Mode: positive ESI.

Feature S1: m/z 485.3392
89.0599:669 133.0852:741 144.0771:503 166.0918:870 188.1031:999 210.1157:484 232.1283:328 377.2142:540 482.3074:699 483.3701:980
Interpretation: Small ions: 144.0771 C5H10N3O2+, 89.0599 C4H9O2+. Often a marker: 89.0599 (polyethylene glycol unit); isomers are possible. Retention 453 s.

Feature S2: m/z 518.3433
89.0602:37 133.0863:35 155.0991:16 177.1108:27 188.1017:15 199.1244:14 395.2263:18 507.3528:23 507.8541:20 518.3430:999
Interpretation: Small ions: 133.0863 C6H13O3+. Often a marker: 133.0863 (polyethylene glycol unit); isomers are possible. Retention 451 s.

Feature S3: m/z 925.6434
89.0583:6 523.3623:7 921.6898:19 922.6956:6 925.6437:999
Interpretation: Tentative composition C46H94NaO16+. Another ion of the same compound would help confirm this. Retention 453 s.

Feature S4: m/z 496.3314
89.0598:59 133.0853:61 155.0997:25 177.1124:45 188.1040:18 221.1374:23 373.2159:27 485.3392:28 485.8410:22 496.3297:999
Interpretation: Small ions: 89.0598 C4H9O2+. Often a marker: 89.0598 (polyethylene glycol unit); isomers are possible. Retention 452 s.

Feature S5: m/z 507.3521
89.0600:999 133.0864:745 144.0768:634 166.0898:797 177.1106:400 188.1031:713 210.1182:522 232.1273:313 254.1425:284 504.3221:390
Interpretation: Small ions: 144.0768 C5H10N3O2+, 133.0864 C6H13O3+, 89.0600 C4H9O2+. Often a marker: 133.0864 (polyethylene glycol unit), 89.0600 (polyethylene glycol unit); isomers are possible. Retention 451 s.

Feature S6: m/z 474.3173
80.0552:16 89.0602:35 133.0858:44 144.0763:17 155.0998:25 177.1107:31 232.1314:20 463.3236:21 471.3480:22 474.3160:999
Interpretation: Small ions: 144.0763 C5H10N3O2+, 133.0858 C6H13O3+. Often a marker: 133.0858 (polyethylene glycol unit); isomers are possible. Retention 454 s.

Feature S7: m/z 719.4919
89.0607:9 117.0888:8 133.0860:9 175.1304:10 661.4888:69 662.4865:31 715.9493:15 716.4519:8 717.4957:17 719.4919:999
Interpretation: Tentative composition C36H72NaO12+. Another ion of the same compound would help confirm this. Retention 458 s.

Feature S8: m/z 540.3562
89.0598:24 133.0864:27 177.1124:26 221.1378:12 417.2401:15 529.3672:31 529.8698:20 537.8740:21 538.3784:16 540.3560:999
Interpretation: Small ions: 133.0864 C6H13O3+, 89.0598 C4H9O2+. Often a marker: 133.0864 (polyethylene glycol unit), 89.0598 (polyethylene glycol unit); isomers are possible. Retention 450 s.
